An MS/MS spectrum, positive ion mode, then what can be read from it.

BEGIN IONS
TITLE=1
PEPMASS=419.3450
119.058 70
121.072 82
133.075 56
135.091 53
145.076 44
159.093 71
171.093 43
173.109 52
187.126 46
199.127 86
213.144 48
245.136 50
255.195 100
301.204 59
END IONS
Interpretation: Fragments with one fitting formula: 145.076 C9H9N2+. It comes off at 5.9 min.

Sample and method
Organism: Lobophytum sp.
MS platform: maXis
This injection: material: soft coral extract
Study: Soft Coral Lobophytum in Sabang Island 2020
Keywords: Soft Coral, Diterpene, Cembranoids
